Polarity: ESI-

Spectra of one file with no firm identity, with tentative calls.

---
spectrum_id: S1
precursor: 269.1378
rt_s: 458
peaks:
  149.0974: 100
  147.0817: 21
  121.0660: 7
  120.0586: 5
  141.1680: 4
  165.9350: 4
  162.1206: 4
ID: Formula candidates: C14H21O5- (77% of fragment height). Top candidate: [M-H]- of C14H22O5. If C14H21O5-: peaks explained: 149.0974 C10H13O-, 147.0817 C10H11O-, 121.0660 C8H9O-.

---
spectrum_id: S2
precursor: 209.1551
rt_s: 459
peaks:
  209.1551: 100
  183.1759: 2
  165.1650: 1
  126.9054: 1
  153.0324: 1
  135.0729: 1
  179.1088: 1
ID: Tentative composition C13H21O2-.

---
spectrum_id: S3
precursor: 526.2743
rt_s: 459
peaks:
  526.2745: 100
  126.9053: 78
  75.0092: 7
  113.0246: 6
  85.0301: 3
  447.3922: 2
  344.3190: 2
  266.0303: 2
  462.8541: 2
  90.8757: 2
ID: The ion is C27H41O10-. The selected precursor is its M+1 isotope peak.

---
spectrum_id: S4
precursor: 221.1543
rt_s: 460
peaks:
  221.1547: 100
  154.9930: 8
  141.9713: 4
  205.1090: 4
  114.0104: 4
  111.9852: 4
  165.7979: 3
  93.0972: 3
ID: Tentative composition C14H21O2-.

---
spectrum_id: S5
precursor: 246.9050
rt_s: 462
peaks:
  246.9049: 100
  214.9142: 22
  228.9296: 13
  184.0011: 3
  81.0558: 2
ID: Likely inorganic or metal-containing ion. (p = 0.80)

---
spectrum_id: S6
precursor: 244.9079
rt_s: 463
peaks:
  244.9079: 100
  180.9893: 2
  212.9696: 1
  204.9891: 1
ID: Tentative composition C8Cl3N2O-.

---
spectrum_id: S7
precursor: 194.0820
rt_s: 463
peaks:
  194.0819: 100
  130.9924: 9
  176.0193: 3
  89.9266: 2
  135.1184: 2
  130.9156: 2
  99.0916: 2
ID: C10H12NO3-; most likely C10H13NO3 as [M-H]-. No structure assigned.

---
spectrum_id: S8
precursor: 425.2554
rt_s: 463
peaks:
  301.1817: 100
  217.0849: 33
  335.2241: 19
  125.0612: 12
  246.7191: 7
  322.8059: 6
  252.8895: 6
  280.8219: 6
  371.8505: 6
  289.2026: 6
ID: Formula candidates: C24H33N4O3- (55% of fragment height).

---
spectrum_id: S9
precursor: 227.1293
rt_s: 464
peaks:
  183.1393: 100  # C11H19O2- loss of CO2
  227.1293: 59  # C12H19O4- (precursor)
  165.1288: 24  # C11H17O- loss of CH2O3
  209.1185: 10  # C12H17O3- loss of H2O
  142.9930: 3
  136.0741: 1
ID: A weak lead: FA 12:2;O2, C12H20O4, [M-H]-. (p = 0.56)

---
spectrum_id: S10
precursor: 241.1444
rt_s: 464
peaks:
  241.1443: 100  # C13H21O4- (precursor)
  223.1338: 16  # C13H19O3- loss of H2O
  179.1439: 15  # C12H19O- loss of CH2O3
  197.1545: 2  # C12H21O2- loss of CO2
  225.1495: 2
  220.9839: 1
  161.0217: 1
ID: A weak lead: FA 13:2;O2, C13H22O4, [M-H]-. (p = 0.57)

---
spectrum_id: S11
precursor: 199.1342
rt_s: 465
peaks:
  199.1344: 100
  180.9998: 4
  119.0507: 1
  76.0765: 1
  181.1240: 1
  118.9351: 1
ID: C11H19O3-; most likely C11H20O3 as [M-H]-. No structure assigned.

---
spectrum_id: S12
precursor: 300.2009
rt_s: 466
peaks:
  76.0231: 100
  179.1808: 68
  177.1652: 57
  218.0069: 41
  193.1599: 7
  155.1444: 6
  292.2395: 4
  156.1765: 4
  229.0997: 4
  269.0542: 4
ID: Formula candidates: C16H30NO2S- (67% of fragment height). Top candidate: [M-H]- of C16H31NO2S. If C16H30NO2S-: peaks explained: 193.1599 C13H21O-, 179.1808 C13H23-, 177.1652 C13H21-, 156.1765 C10H22N-, 155.1444 C10H19O-, 76.0231 C2H6NS-.

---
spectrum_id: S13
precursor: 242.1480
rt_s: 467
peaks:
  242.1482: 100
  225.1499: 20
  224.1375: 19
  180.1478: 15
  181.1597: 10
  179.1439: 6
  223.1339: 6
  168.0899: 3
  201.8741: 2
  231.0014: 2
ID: Tentative composition C13H21O4-. The selected precursor is its M+1 isotope peak.

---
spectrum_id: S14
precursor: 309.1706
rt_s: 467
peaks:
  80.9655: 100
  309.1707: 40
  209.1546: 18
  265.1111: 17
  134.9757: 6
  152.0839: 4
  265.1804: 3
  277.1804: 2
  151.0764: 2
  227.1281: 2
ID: Tentative composition C17H25O5-. This spectrum alone may not be enough to confirm it. Some main peaks are unassigned, so the spectrum may be mixed.

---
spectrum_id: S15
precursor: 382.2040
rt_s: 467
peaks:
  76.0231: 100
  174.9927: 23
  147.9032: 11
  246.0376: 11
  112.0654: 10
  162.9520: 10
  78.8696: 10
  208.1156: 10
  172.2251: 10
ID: Formula candidates: C20H32NO4S- (35% of fragment height).

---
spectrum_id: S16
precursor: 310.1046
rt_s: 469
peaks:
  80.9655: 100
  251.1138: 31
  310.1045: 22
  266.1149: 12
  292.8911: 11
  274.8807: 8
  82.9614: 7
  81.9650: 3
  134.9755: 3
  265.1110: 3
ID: C12H21O7S-; most likely C12H22O7S as [M-H]-. No structure assigned. Class: Fatty Acyls. The selected precursor is its M+1 isotope peak. (p = 0.85)

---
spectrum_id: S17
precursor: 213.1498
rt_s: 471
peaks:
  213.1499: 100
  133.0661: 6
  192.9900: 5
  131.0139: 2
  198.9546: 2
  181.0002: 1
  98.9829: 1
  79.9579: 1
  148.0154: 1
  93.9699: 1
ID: Tentative composition C12H21O3-.

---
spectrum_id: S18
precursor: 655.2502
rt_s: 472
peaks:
  436.1613: 100  # C21H26NO9-
  421.1379: 40  # C20H23NO9-•
  211.0614: 28  # C10H11O5-
  655.2516: 24  # C33H39N2O12- (precursor)
  640.2271: 16  # C32H36N2O12-•
  176.0717: 11  # C10H10NO2-
  190.0874: 10  # C11H12NO2-
  197.0456: 10  # C9H9O5-
  181.0143: 7  # C8H5O5-
  625.2072: 3
ID: Tentative composition C33H39N2O12-. (p = 0.78)

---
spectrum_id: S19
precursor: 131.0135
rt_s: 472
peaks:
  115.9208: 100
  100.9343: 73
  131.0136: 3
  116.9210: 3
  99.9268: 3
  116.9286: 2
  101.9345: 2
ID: Likely inorganic or metal-containing ion. (p = 0.80)

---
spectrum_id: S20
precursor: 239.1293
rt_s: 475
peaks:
  195.1394: 100  # C12H19O2- loss of CO2
  223.0288: 94
  195.1030: 75  # C11H15O3- loss of C2H4O
  96.9612: 66
  154.0638: 22  # C8H10O3-•
  151.1131: 20  # C10H15O- loss of C3H4O3
  239.1289: 8  # C13H19O4- (precursor)
  167.1443: 7  # C11H19O- loss of C2O3
  101.0617: 3
  91.0229: 2
ID: C13H19O4-; most likely C12H18O2 as [M+HCOO]-. No structure assigned. Another ion of the same compound would help confirm this. (p = 0.84)

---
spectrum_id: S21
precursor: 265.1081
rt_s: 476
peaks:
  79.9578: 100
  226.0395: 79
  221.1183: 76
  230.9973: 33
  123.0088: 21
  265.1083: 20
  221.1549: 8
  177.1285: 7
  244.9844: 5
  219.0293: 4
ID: Tentative composition C14H17O5-. Some main peaks are unassigned, so the spectrum may be mixed.

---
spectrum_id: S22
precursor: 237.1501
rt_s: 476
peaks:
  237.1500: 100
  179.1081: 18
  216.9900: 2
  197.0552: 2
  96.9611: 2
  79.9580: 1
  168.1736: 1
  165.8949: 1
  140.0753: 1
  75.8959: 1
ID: Formula candidates: C14H21O3- (28% of fragment height).

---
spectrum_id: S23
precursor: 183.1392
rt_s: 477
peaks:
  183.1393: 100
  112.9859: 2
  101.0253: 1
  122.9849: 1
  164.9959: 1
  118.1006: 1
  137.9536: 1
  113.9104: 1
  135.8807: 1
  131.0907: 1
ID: The ion is C11H19O2-.

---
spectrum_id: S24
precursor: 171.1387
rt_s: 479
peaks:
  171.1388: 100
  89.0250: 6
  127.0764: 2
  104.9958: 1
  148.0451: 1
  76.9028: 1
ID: C10H19O2-; most likely C10H20O2 as [M-H]-. No structure assigned.

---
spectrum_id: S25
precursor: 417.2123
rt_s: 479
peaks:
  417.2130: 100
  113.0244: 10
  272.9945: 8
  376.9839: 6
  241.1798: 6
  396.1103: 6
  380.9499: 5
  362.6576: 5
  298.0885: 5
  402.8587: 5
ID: Tentative composition C20H33O9-.

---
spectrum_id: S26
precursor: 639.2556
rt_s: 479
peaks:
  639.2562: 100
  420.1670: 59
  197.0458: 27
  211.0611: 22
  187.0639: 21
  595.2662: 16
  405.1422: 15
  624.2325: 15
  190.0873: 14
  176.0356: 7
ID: Formula candidates: C33H39N2O11- (79% of fragment height). Precursor loses CO2 to 595.2662.

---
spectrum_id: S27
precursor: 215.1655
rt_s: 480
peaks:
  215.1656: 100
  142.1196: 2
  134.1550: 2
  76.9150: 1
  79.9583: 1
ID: The ion is C12H23O3-.

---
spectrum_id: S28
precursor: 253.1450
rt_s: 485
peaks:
  253.1451: 100  # C14H21O4- (precursor)
  209.1550: 79  # C13H21O2- loss of CO2
  233.1041: 32
  191.1444: 29  # C13H19O- loss of CH2O3
  235.1343: 20  # C14H19O3- loss of H2O
  235.1004: 4
  232.9846: 3
  201.7897: 3
  174.2100: 2
  92.0628: 2
ID: C14H21O4-; most likely C14H22O4 as [M-H]-. No structure assigned. (p = 0.88)

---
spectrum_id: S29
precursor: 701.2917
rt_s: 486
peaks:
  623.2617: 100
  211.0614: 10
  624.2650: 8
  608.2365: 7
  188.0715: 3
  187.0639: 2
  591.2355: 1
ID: Formula candidates: C45H38FN4O3- (100% of fragment height); C35H45N2O13- (100% of fragment height).

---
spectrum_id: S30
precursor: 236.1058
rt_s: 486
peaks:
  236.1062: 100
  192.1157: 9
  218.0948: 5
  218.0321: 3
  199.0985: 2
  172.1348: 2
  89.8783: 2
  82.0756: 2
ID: Precursor loses H2O to 218.0948, CO2 to 192.1157.

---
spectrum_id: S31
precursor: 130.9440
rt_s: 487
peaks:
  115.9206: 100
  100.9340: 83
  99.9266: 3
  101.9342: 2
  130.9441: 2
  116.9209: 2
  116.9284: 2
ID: Likely inorganic or metal-containing ion. (p = 0.80)

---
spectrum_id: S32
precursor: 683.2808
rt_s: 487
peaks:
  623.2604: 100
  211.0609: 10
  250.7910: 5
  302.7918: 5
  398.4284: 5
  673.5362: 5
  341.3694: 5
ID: Formula candidates: C35H43N2O12- (54% of fragment height). Precursor loses C2H4O2 to 623.2604.

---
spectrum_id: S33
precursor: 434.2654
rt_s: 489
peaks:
  374.2445: 100  # C21H32N3O3- loss of C2H4O2
  375.2481: 7
  157.0535: 2
  270.9254: 2
ID: Tentative composition C23H36N3O5-. (p = 0.83)

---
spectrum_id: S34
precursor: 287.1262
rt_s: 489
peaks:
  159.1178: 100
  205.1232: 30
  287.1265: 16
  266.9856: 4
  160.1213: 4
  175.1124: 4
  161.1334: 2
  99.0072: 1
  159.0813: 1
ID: Formula candidates: C15H18F3O2- (79% of fragment height).
